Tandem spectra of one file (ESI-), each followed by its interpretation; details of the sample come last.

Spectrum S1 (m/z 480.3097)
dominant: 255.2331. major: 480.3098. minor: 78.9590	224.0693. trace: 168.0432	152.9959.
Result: Main product ions: 255.2331 C16H31O2-, 224.0693 C7H15NO5P-, 78.9590 O3P-. C23H47NO7P-; most likely C23H48NO7P as [M-H]-. No structure assigned. Likely class: Glycerophospholipids. CE 27.5.
Possible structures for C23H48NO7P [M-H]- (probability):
  CCCCCCCCCCCCCCCC(=O)OCC(O)COP(=O)(O)OCCN(C)C: 0.30
  something else: 0.70

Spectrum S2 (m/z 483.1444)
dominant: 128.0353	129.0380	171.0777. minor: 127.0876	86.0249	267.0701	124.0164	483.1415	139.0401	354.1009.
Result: Mass differences fit C5H7NO3 to 354.1009. Candidate ion formulas, none certain: C21H27N2O9S- 0.76. Top candidate: [M-H]- of C21H28N2O9S. If C21H27N2O9S-: fragment formulas: 129.0380 C6H9OS-, 128.0353 C5H6NO3-. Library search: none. CE 27.5.

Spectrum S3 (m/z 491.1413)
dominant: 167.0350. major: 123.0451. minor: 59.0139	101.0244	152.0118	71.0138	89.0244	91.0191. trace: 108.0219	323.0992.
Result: Mass differences fit C12H20O10 to 167.0350. Assigned ions: 167.0350 C8H7O4-, 123.0451 C7H7O2-, 101.0244 C4H5O3-, 59.0139 C2H3O2-. Tentatively COc1cc(C(=O)OCC2OC(OC3OC(CO)C(O)C(O)C3O)C(O)C(O)C2O)ccc1O or a related isomer (C20H28O14, [M-H]-). Likely class: Tannins. CE 27.5.
Possible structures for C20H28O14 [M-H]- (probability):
  6-O-Vanilloylsucrose, COc1cc(C(=O)OCC2OC(OC3(CO)OC(CO)C(O)C3O)C(O)C(O)C2O)ccc1O: 0.12
  COc1cc(C(=O)OCC2OC(OC3OC(CO)C(O)C(O)C3O)C(O)C(O)C2O)ccc1O: 0.09
  COc1cc(C(=O)OC2OC(COC3OC(CO)C(O)C(O)C3O)C(O)C(O)C2O)ccc1O (in silico): 0.03
  something else: 0.76

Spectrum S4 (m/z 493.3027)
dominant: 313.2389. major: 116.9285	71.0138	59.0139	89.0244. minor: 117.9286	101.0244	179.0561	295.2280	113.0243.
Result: Mass differences fit C6H12O6 to 313.2389. Small ions: 113.0243 C5H5O3-, 101.0244 C4H5O3-, 89.0244 C3H5O3-, 71.0138 C3H3O2-, 59.0139 C2H3O2-. Commonly read as 89.0244 (lactate), though other structures fit. Formula: undetermined. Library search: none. CE 27.5.

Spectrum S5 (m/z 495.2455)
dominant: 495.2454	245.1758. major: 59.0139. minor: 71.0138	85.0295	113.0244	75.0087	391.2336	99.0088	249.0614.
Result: Candidate ion formulas, none certain: C22H39O12- 0.79; C23H35N4O8- 0.21. Top candidate: [M+HCOO]- of C21H38O10. If C22H39O12-: fragments: 245.1758 C13H25O4-, 113.0244 C5H5O3-, 85.0295 C4H5O2-, 75.0087 C2H3O3-, 71.0138 C3H3O2-, 59.0139 C2H3O2-. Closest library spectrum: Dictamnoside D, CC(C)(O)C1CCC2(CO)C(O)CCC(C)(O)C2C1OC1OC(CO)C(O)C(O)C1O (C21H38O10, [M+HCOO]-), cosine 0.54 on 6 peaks; too weak to name it. CE 27.5.

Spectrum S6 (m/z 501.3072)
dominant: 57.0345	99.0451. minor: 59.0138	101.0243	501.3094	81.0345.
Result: Fragment formulas: 99.0451 C5H7O2-, 59.0138 C2H3O2-, 57.0345 C3H5O-. C26H45O9-; most likely C26H46O9 as [M-H]-. No structure assigned. CE 27.5.

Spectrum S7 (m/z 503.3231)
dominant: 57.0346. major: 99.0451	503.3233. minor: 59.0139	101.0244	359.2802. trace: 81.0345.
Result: Fragment formulas: 99.0451 C5H7O2-, 59.0139 C2H3O2-, 57.0346 C3H5O-. C26H47O9-; most likely C26H48O9 as [M-H]-. No structure assigned. CE 27.5.

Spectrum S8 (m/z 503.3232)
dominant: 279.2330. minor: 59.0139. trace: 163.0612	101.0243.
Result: Candidate ion formulas, none certain: C26H47O9- 0.72; C27H43N4O5- 0.11. If C26H47O9-: main product ions: 279.2330 C18H31O2-, 59.0139 C2H3O2-. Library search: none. CE 27.5.

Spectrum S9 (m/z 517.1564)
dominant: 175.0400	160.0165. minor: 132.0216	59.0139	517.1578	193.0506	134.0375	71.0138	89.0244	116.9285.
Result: Mass differences fit C12H20O10 to 193.0506. Fragments: 175.0400 C10H7O3-, 59.0139 C2H3O2-. Tentatively COc1cc(C=CC(=O)OCC2OC(CO)(OC3OC(CO)C(O)C(O)C3O)C(O)C2O)ccc1O or a related isomer (C22H30O14, [M-H]-). Likely class: Cinnamic acids and derivatives. CE 27.5.
Possible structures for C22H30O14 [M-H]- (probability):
  Arillatose B, COc1cc(C=CC(=O)OCC2OC(OC3(CO)OC(CO)C(O)C3O)C(O)C(O)C2O)ccc1O: 0.16
  COc1cc(C=CC(=O)OCC2OC(CO)(OC3OC(CO)C(O)C(O)C3O)C(O)C2O)ccc1O: 0.07
  something else: 0.77

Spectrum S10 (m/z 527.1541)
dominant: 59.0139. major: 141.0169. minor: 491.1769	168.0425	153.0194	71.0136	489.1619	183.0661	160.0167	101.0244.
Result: Mass differences fit HCl to 491.1769. Small ions: 101.0244 C4H5O3-, 71.0136 C3H3O2-, 59.0139 C2H3O2-. Formula: undetermined. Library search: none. CE 27.5.

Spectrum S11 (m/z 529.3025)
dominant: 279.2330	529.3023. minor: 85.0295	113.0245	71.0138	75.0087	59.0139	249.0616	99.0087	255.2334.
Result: Main product ions: 279.2330 C18H31O2-, 85.0295 C4H5O2-. Tentatively CCCCCC=CCC=CCCCCCCCC(=O)OCC(O)COC1OC(C(=O)O)C(O)C(O)C1O or a related isomer (C27H46O10, [M-H]-). Likely class: Fatty Acyls. CE 27.5.
Possible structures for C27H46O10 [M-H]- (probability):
  CCCCCC=CCC=CCCCCCCCC(=O)OCC(O)COC1OC(C(=O)O)C(O)C(O)C1O: 0.37
  something else: 0.63

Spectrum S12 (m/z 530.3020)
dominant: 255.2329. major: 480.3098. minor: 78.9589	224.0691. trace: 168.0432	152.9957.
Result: Likely the lipid LPC 16:0 (C24H50NO7P, [M+Cl]-). CE 27.5.

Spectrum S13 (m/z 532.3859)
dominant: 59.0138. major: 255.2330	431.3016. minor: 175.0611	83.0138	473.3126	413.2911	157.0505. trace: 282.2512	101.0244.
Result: Candidate ion formulas, none certain: C28H54NO8- 0.85. Top candidate: [M+CH3COO]- of C26H51NO6. If C28H54NO8-: fragments: 473.3126 C25H45O8-, 431.3016 C23H43O7-, 255.2330 C16H31O2-, 175.0611 C7H11O5-, 83.0138 C4H3O2-, 59.0138 C2H3O2-. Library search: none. CE 27.5.

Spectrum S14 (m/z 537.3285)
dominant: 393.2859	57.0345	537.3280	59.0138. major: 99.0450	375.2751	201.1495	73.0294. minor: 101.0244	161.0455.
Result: Mass differences fit C6H10O5 to 375.2751. Candidate ion formulas, none certain: C26H49O11- 0.86. If C26H49O11-: assigned ions: 393.2859 C20H41O7-, 59.0138 C2H3O2-, 57.0345 C3H5O-. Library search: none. CE 27.5.

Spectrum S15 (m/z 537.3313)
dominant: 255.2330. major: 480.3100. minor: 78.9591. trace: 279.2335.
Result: Fragment formulas: 480.3100 C23H47NO7P-, 255.2330 C16H31O2-. C25H50N2O8P-; most likely C25H51N2O8P as [M-H]-. No structure assigned. Likely class: Glycerophospholipids. CE 27.5.
Possible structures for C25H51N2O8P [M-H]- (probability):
  CCCCCCCCCCCCCCCC(=O)OCC(COP(=O)(O)OCCN(C)C)OC(=O)NC (in silico): 0.15
  something else: 0.85

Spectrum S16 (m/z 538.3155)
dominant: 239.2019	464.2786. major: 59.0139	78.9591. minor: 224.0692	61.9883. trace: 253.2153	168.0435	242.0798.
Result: Fragments: 464.2786 C22H43NO7P-, 239.2019 C15H27O2-, 224.0692 C7H15NO5P-, 78.9591 O3P-, 59.0139 C2H3O2-. The ion is C25H49NO9P-. Likely class: Glycerophospholipids. CE 27.5.

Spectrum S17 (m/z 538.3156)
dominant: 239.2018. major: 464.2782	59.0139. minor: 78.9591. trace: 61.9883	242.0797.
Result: Assigned ions: 464.2782 C22H43NO7P-, 239.2018 C15H27O2-, 59.0139 C2H3O2-. C25H49NO9P-; most likely C23H46NO7P as [M+CH3COO]-. No structure assigned. Likely class: Glycerophospholipids. CE 27.5.

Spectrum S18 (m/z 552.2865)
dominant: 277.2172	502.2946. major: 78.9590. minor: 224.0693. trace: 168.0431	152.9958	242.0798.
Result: Tentatively the lipid LPC 18:3 (C26H48NO7P, [M+Cl]-). CE 27.5.

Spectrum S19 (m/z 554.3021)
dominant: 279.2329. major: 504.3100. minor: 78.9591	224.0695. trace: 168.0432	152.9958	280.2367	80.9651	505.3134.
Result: Likely the lipid LPC 18:2 (C26H50NO7P, [M+Cl]-). CE 27.5.

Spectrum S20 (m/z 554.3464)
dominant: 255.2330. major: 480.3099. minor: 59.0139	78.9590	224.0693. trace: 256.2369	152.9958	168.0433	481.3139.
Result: Fragment formulas: 480.3099 C23H47NO7P-, 255.2330 C16H31O2-, 59.0139 C2H3O2-. Likely the lipid LPC 16:0 (C24H50NO7P, [M+CH3COO]-). CE 27.5.

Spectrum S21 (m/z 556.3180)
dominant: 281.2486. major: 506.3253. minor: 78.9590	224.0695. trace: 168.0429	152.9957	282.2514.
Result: Tentatively the lipid LPC 18:1 (C26H52NO7P, [M+Cl]-). CE 27.5.

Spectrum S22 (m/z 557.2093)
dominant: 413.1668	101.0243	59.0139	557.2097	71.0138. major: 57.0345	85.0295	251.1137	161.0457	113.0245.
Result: Peaks explained: 413.1668 C16H29O12-, 101.0243 C4H5O3-. C22H37O16-; most likely C22H38O16 as [M-H]-. No structure assigned. Likely class: Saccharolipids. CE 27.5.

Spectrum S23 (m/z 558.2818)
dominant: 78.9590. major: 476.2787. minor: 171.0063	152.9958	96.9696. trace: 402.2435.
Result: Candidate ion formulas, none certain: C27H45NO9P- 0.27. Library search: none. CE 27.5.

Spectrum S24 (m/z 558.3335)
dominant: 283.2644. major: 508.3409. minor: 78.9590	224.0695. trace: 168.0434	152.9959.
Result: Likely the lipid LPC 18:0 (C26H54NO7P, [M+Cl]-). CE 27.5.

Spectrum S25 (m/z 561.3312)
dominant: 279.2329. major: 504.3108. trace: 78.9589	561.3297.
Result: Assigned ions: 279.2329 C18H31O2-, 78.9589 O3P-. Ion formula probably C27H50N2O8P-. CE 27.5.
Possible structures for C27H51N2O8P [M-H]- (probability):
  CCCCCC=CCC=CCCCCCCCC(=O)OCC(COP(=O)(O)OCCN(C)C)OC(=O)NC (in silico): 0.13
  something else: 0.87

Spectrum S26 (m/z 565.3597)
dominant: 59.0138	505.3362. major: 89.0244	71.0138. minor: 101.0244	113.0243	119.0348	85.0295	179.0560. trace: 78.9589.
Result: Candidate ion formulas, none certain: C28H53O11- 0.89. If C28H53O11-: fragments: 505.3362 C26H49O9-, 89.0244 C3H5O3-, 59.0138 C2H3O2-. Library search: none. CE 27.5.

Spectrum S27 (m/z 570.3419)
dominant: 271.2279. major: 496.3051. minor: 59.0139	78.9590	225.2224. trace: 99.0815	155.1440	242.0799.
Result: Fragments: 496.3051 C23H47NO8P-, 271.2279 C16H31O3-. Tentatively the lipid LPC 16:0;O (C24H50NO8P, [M+CH3COO]-). CE 27.5.

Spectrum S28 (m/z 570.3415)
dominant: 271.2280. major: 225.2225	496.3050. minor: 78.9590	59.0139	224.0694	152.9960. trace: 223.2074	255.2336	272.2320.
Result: Peaks explained: 271.2280 C16H31O3-, 225.2225 C15H29O-. Tentatively the lipid LPC 16:0;O (C24H50NO8P, [M+CH3COO]-). CE 27.5.

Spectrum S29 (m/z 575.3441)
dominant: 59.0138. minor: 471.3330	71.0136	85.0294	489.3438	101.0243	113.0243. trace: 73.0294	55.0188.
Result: Candidate ion formulas, none certain: C29H51O11- 0.80; C30H47N4O7- 0.20. If C29H51O11-: main product ions: 471.3330 C26H47O7-, 59.0138 C2H3O2-. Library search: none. CE 27.5.

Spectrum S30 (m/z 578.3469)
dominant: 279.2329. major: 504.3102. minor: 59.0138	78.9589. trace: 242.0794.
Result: Fragment formulas: 504.3102 C25H47NO7P-, 279.2329 C18H31O2-, 59.0138 C2H3O2-. Tentatively the lipid LPC 18:2 (C26H50NO7P, [M+CH3COO]-). CE 27.5.

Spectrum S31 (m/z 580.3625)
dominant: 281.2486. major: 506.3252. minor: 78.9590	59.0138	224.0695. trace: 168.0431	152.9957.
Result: Fragment formulas: 506.3252 C25H49NO7P-, 281.2486 C18H33O2-, 78.9590 O3P-. Tentatively the lipid LPC 18:1 (C26H52NO7P, [M+CH3COO]-). CE 27.5.

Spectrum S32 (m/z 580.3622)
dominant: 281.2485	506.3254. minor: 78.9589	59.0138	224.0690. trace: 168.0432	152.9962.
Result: Fragments: 506.3254 C25H49NO7P-, 281.2485 C18H33O2-, 224.0690 C7H15NO5P-, 78.9589 O3P-, 59.0138 C2H3O2-. Tentatively the lipid LPC 18:1 (C26H52NO7P, [M+CH3COO]-). CE 27.5.

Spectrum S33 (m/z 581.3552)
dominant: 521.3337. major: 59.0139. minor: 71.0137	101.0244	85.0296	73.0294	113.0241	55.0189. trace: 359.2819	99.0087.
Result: Mass differences fit C2H4O2 to 521.3337. Fragment formulas: 521.3337 C26H49O10-, 101.0244 C4H5O3-, 71.0137 C3H3O2-, 59.0139 C2H3O2-. Ion formula probably C28H53O12-. CE 27.5.

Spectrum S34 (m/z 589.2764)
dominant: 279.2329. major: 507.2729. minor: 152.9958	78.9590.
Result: Candidate ion formulas, none certain: C28H46O11P- 0.32. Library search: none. CE 27.5.

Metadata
Organism listed for the study: Triticum aestivum
Instrument: Q Exactive
Project: Reference metabolome of Triticum aestivum, several tissues, redundant spectra removed
